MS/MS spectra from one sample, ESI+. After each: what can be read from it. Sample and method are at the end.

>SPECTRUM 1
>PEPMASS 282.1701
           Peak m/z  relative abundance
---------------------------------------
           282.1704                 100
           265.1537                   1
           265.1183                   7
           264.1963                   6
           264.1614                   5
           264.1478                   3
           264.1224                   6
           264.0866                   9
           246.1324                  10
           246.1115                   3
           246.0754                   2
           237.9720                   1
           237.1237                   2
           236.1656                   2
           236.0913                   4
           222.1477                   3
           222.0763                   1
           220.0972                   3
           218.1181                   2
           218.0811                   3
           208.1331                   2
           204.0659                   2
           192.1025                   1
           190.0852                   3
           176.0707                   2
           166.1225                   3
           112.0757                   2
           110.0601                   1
C15H24NO4+; most likely C15H23NO4 as [M+H]+. No structure assigned. RT 155 s.

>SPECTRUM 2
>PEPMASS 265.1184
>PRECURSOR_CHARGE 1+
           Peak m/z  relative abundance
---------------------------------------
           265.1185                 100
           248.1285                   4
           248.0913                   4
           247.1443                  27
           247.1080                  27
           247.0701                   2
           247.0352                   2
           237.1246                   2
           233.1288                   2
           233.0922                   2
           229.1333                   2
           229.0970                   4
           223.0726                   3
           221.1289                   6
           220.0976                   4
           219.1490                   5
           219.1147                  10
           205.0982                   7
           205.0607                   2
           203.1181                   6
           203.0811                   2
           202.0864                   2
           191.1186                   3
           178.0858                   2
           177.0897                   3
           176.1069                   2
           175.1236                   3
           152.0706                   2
Ion formula C13H17N2O4+; adduct and structure open. (p = 0.99). RT 158 s.
Peak assignments: 152.0706: C8H10NO2+ (loss of C5H7NO2); 175.1236: C11H15N2+ (loss of C2H2O4); 176.1069: C11H14NO+ (loss of C2H3NO3); 178.0858: C10H12NO2+ (loss of C3H5NO2); 191.1186: C11H15N2O+ (loss of C2H2O3); 202.0864: C12H12NO2+ (loss of CH5NO2); 203.0811: C11H11N2O2+ (loss of C2H6O2); 203.1181: C12H15N2O+ (loss of CH2O3); 205.0607: C10H9N2O3+ (loss of C3H8O); 205.0982: C11H13N2O2+ (loss of C2H4O2); 220.0976: C12H14NO3+ (loss of CH3NO); 221.1289: C12H17N2O2+ (loss of CO2); 229.0970: C13H13N2O2+ (loss of 2 H2O); 233.0922: C12H13N2O3+ (loss of CH4O); 247.1080: C13H15N2O3+ (loss of H2O); 248.0913: C13H14NO4+ (loss of NH3); 265.1185: C13H17N2O4+ (precursor)

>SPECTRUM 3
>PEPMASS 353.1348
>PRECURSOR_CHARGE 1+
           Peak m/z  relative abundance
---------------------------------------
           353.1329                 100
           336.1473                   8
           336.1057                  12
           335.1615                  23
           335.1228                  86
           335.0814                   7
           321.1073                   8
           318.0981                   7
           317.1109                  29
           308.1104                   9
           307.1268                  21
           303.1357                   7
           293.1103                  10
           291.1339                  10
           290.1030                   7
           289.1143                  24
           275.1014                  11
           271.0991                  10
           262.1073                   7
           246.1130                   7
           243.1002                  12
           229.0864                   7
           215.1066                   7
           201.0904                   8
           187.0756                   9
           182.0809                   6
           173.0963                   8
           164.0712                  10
Tentative composition C16H21N2O7+. RT 164 s.

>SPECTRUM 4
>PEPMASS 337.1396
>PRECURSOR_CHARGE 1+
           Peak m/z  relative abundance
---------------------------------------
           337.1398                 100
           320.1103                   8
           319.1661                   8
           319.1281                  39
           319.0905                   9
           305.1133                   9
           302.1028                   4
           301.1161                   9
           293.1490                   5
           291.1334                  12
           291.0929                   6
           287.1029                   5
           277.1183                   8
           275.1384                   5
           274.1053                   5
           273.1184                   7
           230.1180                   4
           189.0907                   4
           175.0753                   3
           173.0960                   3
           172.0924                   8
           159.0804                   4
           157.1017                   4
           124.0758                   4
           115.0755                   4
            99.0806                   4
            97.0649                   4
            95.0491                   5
Tentative composition C16H21N2O6+. (p = 0.85). RT 166 s.
Peak assignments: 95.0491: C6H7O+; 97.0649: C6H9O+; 99.0806: C6H11O+; 115.0755: C6H11O2+; 124.0758: C7H10NO+; 157.1017: C12H13+ (loss of C4H8N2O6); 159.0804: C11H11O+ (loss of C5H10N2O5); 175.0753: C11H11O2+ (loss of C5H10N2O4); 189.0907: C12H13O2+ (loss of C4H8N2O4); 230.1180: C14H16NO2+ (loss of C2H5NO4); 275.1384: C15H19N2O3+ (loss of CH2O3); 277.1183: C14H17N2O4+ (loss of C2H4O2); 287.1029: C15H15N2O4+ (loss of CH6O2); 291.1334: C15H19N2O4+ (loss of CH2O2); 293.1490: C15H21N2O4+ (loss of CO2); 302.1028: C16H16NO5+ (loss of H2O + NH3); 305.1133: C15H17N2O5+ (loss of CH4O); 319.1281: C16H19N2O5+ (loss of H2O); 337.1398: C16H21N2O6+ (precursor)

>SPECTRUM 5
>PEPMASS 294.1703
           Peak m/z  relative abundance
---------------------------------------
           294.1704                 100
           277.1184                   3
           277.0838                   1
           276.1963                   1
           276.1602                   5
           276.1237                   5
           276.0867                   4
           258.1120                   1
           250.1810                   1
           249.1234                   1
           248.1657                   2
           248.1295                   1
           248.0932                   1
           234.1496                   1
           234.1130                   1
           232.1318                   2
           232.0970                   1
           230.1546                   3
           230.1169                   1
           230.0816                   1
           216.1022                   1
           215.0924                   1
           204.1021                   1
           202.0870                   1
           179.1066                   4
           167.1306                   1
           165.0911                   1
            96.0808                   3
Ion formula C16H24NO4+; adduct and structure open. (p = 0.99). RT 166 s.
Peak assignments: 96.0808: C6H10N+ (loss of C10H14O4); 165.0911: C10H13O2+ (loss of C6H11NO2); 179.1066: C11H15O2+ (loss of C5H9NO2); 204.1021: C12H14NO2+ (loss of C4H10O2); 216.1022: C13H14NO2+ (loss of C3H10O2); 230.1169: C14H16NO2+ (loss of C2H8O2); 230.1546: C15H20NO+ (loss of CH2O2 + H2O); 232.0970: C13H14NO3+ (loss of C3H10O); 234.1130: C13H16NO3+ (loss of C3H8O); 234.1496: C14H20NO2+ (loss of C2H4O2); 250.1810: C15H24NO2+ (loss of CO2); 276.1602: C16H22NO3+ (loss of H2O); 294.1704: C16H24NO4+ (precursor)

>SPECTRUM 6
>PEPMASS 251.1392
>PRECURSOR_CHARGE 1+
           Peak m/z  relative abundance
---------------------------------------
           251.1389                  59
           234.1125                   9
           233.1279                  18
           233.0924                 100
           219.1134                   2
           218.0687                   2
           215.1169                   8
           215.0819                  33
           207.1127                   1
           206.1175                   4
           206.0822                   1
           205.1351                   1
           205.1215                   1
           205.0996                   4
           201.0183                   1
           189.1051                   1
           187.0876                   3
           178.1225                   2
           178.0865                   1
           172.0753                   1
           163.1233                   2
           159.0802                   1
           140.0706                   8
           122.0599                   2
Tentative composition C13H19N2O3+. RT 170 s.

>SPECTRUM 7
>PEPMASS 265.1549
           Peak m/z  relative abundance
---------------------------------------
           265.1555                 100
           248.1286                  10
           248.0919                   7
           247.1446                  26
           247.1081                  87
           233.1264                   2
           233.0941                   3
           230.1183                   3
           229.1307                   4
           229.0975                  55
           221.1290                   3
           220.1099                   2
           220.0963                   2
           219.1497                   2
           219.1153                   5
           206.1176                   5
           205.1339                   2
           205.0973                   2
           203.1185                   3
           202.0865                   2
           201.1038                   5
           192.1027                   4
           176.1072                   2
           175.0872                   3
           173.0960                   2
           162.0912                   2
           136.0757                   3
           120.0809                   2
Ion formula C14H21N2O3+; adduct and structure open. This scan alone may not settle the call. RT 171 s.

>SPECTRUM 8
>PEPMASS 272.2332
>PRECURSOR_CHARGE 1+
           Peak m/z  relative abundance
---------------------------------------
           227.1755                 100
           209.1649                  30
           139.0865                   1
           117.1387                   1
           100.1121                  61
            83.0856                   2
Neutral losses: C2H7N to 227.1755. Candidate ion formulas, none certain: C14H30N3O2+, score 0.88. If right, neutral C14H29N3O2, [M+H]+. Assuming C14H30N3O2+: fragments: 227.1755 C12H23N2O2+, 209.1649 C12H21N2O+, 100.1121 C6H14N+. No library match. RT 175 s.

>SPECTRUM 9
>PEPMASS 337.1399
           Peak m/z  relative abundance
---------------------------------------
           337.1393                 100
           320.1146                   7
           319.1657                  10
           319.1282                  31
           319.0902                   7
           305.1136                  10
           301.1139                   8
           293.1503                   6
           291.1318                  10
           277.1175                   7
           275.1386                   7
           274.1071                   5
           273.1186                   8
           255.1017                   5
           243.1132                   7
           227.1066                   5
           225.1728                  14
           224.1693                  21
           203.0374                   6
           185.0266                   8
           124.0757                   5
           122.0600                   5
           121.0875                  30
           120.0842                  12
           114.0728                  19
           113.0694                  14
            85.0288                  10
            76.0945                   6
Tentative composition C16H21N2O6+. This scan alone may not settle the call. RT 178 s.

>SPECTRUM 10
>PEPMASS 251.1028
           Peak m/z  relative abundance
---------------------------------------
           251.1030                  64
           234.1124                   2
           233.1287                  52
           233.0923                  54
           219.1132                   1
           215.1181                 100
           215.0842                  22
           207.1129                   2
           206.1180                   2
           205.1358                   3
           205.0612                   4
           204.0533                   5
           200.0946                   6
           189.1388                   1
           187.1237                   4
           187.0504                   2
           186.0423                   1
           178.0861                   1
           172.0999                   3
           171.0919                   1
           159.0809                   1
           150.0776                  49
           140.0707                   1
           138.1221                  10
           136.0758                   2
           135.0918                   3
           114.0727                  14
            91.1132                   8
Tentative composition C12H15N2O4+. RT 179 s.

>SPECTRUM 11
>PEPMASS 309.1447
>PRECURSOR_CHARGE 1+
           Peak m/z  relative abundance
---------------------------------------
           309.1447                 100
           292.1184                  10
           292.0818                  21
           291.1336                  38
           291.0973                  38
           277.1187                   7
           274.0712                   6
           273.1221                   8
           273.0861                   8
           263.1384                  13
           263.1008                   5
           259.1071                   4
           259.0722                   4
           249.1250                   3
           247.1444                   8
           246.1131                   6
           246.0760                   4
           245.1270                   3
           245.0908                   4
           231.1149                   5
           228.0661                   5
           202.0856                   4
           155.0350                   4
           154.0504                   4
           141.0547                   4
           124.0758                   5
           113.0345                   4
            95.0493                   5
Ion formula C15H21N2O5+; adduct and structure open. This scan alone may not settle the call. (p = 0.97). RT 183 s.
Peak assignments: 95.0493: C6H7O+; 113.0345: C4H5N2O2+ (loss of C11H16O3); 124.0758: C7H10NO+ (loss of C8H11NO4); 141.0547: C7H9O3+ (loss of C8H12N2O2); 154.0504: C7H8NO3+ (loss of C8H13NO2); 155.0350: C7H7O4+ (loss of C8H14N2O); 202.0856: C12H12NO2+ (loss of C3H9NO3); 228.0661: C13H10NO3+ (loss of C2H11NO2); 246.0760: C13H12NO4+ (loss of C2H9NO); 246.1131: C14H16NO3+ (loss of CH5NO2); 247.1444: C14H19N2O2+ (loss of CH2O3); 259.1071: C14H15N2O3+ (loss of CH6O2); 263.1384: C14H19N2O3+ (loss of CH2O2); 277.1187: C14H17N2O4+ (loss of CH4O); 291.1336: C15H19N2O4+ (loss of H2O); 292.1184: C15H18NO5+ (loss of NH3); 309.1447: C15H21N2O5+ (precursor)

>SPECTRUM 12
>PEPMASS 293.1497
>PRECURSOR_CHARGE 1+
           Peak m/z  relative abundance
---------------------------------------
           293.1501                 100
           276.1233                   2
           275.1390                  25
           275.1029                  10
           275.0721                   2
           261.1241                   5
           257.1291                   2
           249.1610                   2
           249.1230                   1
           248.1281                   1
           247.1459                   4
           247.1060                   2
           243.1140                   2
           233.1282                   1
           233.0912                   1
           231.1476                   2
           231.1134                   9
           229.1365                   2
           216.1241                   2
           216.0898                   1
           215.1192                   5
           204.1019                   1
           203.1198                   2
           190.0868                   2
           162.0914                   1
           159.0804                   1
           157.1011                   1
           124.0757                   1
Ion formula C15H21N2O4+; adduct and structure open. This scan alone may not settle the call. (p = 0.98). RT 183 s.
Peak assignments: 124.0757: C7H10NO+ (loss of C8H11NO3); 157.1011: C12H13+ (loss of C3H8N2O4); 159.0804: C11H11O+ (loss of C4H10N2O3); 162.0914: C10H12NO+ (loss of C5H9NO3); 190.0868: C11H12NO2+ (loss of C4H9NO2); 204.1019: C12H14NO2+ (loss of C3H7NO2); 231.1134: C13H15N2O2+ (loss of C2H6O2); 233.1282: C13H17N2O2+ (loss of C2H4O2); 248.1281: C14H18NO3+ (loss of CH3NO); 249.1230: C13H17N2O3+ (loss of C2H4O); 257.1291: C15H17N2O2+ (loss of 2 H2O); 261.1241: C14H17N2O3+ (loss of CH4O); 275.1390: C15H19N2O3+ (loss of H2O); 276.1233: C15H18NO4+ (loss of NH3); 293.1501: C15H21N2O4+ (precursor)

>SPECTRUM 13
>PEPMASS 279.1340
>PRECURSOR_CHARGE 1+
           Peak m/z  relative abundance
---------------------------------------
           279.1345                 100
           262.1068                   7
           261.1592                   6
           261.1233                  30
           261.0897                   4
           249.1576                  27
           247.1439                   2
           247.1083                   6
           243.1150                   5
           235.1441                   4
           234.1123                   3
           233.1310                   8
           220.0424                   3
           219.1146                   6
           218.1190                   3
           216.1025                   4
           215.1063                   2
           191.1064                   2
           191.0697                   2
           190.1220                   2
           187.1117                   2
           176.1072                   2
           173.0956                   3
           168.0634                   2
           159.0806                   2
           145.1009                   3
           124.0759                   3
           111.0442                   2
Tentative composition C14H19N2O4+. (p = 0.86). RT 188 s.
Peak assignments: 111.0442: C6H7O2+ (loss of C8H12N2O2); 124.0759: C7H10NO+ (loss of C7H9NO3); 145.1009: C11H13+ (loss of C3H6N2O4); 159.0806: C11H11O+ (loss of C3H8N2O3); 173.0956: C12H13O+ (loss of C2H6N2O3); 176.1072: C11H14NO+ (loss of C3H5NO3); 187.1117: C13H15O+ (loss of CH4N2O3); 190.1220: C12H16NO+ (loss of C2H3NO3); 191.0697: C11H11O3+ (loss of C3H8N2O); 191.1064: C12H15O2+ (loss of C2H4N2O2); 216.1025: C13H14NO2+ (loss of CH5NO2); 234.1123: C13H16NO3+ (loss of CH3NO); 235.1441: C13H19N2O2+ (loss of CO2); 247.1083: C13H15N2O3+ (loss of CH4O); 261.1233: C14H17N2O3+ (loss of H2O); 262.1068: C14H16NO4+ (loss of NH3); 279.1345: C14H19N2O4+ (precursor)

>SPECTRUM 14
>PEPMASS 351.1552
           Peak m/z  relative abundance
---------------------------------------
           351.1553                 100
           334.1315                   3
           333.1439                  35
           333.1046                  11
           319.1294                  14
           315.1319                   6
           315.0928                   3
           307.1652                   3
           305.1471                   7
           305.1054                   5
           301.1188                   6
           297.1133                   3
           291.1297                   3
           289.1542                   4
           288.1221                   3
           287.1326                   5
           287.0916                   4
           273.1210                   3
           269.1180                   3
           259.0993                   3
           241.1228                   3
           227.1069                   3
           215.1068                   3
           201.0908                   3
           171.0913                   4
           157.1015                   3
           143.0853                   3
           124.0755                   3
Tentative composition C17H23N2O6+. (p = 0.85). RT 190 s.
Peak assignments: 124.0755: C7H10NO+; 143.0853: C11H11+; 157.1015: C12H13+ (loss of C5H10N2O6); 171.0913: C11H11N2+ (loss of C6H12O6); 201.0908: C13H13O2+ (loss of C4H10N2O4); 215.1068: C14H15O2+ (loss of C3H8N2O4); 227.1069: C15H15O2+ (loss of C2H8N2O4); 241.1228: C16H17O2+ (loss of CH6N2O4); 287.0916: C16H15O5+ (loss of CH8N2O); 289.1542: C16H21N2O3+ (loss of CH2O3); 301.1188: C16H17N2O4+ (loss of CH6O2); 307.1652: C16H23N2O4+ (loss of CO2); 319.1294: C16H19N2O5+ (loss of CH4O); 333.1439: C17H21N2O5+ (loss of H2O); 351.1553: C17H23N2O6+ (precursor)

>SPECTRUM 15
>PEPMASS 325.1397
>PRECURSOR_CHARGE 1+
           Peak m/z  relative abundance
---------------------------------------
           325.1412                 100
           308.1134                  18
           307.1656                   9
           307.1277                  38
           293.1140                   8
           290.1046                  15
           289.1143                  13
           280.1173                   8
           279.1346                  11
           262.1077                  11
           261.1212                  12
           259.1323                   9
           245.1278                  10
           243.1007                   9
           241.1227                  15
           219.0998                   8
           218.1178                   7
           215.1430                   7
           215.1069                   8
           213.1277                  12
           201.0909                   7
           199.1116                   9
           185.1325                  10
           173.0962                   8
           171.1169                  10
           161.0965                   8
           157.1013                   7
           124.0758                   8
Ion formula C15H21N2O6+; adduct and structure open. This scan alone may not settle the call. (p = 0.95). RT 196 s.
Peak assignments: 124.0758: C7H10NO+; 157.1013: C12H13+ (loss of C3H8N2O6); 161.0965: C11H13O+ (loss of C4H8N2O5); 171.1169: C13H15+ (loss of C2H6N2O6); 173.0962: C12H13O+ (loss of C3H8N2O5); 185.1325: C14H17+ (loss of CH4N2O6); 199.1116: C14H15O+ (loss of CH6N2O5); 201.0909: C13H13O2+ (loss of C2H8N2O4); 215.1069: C14H15O2+ (loss of CH6N2O4); 218.1178: C13H16NO2+ (loss of C2H5NO4); 245.1278: C14H17N2O2+ (loss of CH4O4); 262.1077: C14H16NO4+ (loss of CH5NO2); 279.1346: C14H19N2O4+ (loss of CH2O2); 280.1173: C14H18NO5+ (loss of CH3NO); 293.1140: C14H17N2O5+ (loss of CH4O); 308.1134: C15H18NO6+ (loss of NH3); 325.1412: C15H21N2O6+ (precursor)

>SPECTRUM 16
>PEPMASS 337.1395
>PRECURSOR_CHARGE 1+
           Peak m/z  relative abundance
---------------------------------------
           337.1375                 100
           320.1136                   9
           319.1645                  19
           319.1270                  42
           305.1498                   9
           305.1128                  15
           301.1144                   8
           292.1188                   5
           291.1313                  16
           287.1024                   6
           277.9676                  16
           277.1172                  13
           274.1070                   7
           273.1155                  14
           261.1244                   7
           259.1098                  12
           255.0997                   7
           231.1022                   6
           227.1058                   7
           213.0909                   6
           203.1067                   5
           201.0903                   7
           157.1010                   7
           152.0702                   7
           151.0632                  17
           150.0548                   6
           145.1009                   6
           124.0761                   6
Neutral losses: NH3 to 320.1136, CH4O to 305.1128, CH3NO to 292.1188. Fragments with one fitting formula: 157.1010 C12H13+, 145.1009 C11H13+, 124.0761 C7H10NO+. No formula scored well. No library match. RT 201 s.

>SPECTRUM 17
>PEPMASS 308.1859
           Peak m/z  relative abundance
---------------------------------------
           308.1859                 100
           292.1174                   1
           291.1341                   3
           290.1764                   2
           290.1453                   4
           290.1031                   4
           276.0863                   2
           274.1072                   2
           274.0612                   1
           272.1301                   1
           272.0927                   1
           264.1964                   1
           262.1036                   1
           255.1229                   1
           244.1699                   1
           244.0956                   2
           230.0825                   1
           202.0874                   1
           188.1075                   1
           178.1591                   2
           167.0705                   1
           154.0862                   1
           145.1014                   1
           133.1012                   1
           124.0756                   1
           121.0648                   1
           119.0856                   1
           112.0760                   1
Tentative composition C17H26NO4+. RT 202 s.

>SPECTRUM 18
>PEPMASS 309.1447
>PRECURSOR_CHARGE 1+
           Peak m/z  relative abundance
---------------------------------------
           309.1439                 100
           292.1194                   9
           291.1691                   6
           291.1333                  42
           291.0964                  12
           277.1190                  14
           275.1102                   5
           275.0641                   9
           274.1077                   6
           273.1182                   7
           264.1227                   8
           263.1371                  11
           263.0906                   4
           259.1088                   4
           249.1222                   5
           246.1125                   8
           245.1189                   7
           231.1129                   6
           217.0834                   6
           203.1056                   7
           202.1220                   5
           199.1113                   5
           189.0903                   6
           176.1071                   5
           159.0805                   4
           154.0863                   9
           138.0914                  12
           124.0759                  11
Tentative composition C15H21N2O5+. (p = 0.76). RT 204 s.
Peak assignments: 124.0759: C7H10NO+ (loss of C8H11NO4); 138.0914: C8H12NO+ (loss of C7H9NO4); 154.0863: C8H12NO2+ (loss of C7H9NO3); 159.0805: C11H11O+ (loss of C4H10N2O4); 176.1071: C11H14NO+ (loss of C4H7NO4); 189.0903: C12H13O2+ (loss of C3H8N2O3); 199.1113: C14H15O+ (loss of CH6N2O4); 202.1220: C13H16NO+ (loss of C2H5NO4); 231.1129: C13H15N2O2+ (loss of C2H6O3); 246.1125: C14H16NO3+ (loss of CH5NO2); 259.1088: C14H15N2O3+ (loss of CH6O2); 263.0906: C14H15O5+ (loss of CH6N2); 264.1227: C14H18NO4+ (loss of CH3NO); 274.1077: C15H16NO4+ (loss of H2O + NH3); 277.1190: C14H17N2O4+ (loss of CH4O); 291.1333: C15H19N2O4+ (loss of H2O); 309.1439: C15H21N2O5+ (precursor)

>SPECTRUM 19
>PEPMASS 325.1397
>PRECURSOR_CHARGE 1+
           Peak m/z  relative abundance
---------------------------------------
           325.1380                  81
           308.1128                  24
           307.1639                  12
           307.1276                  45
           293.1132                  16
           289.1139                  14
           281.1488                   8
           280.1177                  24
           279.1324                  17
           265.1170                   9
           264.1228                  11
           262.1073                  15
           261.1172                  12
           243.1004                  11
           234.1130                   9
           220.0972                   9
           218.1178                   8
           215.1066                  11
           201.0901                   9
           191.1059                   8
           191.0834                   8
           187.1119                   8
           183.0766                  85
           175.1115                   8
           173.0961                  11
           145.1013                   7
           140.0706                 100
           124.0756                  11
Ion formula C15H21N2O6+; adduct and structure open. This scan alone may not settle the call. (p = 0.93). RT 206 s.
Peak assignments: 124.0756: C7H10NO+; 140.0706: C7H10NO2+ (loss of C8H11NO4); 145.1013: C11H13+ (loss of C4H8N2O6); 173.0961: C12H13O+ (loss of C3H8N2O5); 175.1115: C12H15O+ (loss of C3H6N2O5); 183.0766: C8H11N2O3+ (loss of C7H10O3); 187.1119: C13H15O+ (loss of C2H6N2O5); 191.1059: C12H15O2+ (loss of C3H6N2O4); 215.1066: C14H15O2+ (loss of CH6N2O4); 218.1178: C13H16NO2+ (loss of C2H5NO4); 220.0972: C12H14NO3+ (loss of C3H7NO3); 234.1130: C13H16NO3+ (loss of C2H5NO3); 262.1073: C14H16NO4+ (loss of CH5NO2); 264.1228: C14H18NO4+ (loss of CH3NO2); 280.1177: C14H18NO5+ (loss of CH3NO); 281.1488: C14H21N2O4+ (loss of CO2); 293.1132: C14H17N2O5+ (loss of CH4O); 308.1128: C15H18NO6+ (loss of NH3); 325.1380: C15H21N2O6+ (precursor)

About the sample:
Source given for the study: environmental samples
Acquired on: Q Exactive
Material: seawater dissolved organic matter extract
Setting: dark incubation experiment
Extract: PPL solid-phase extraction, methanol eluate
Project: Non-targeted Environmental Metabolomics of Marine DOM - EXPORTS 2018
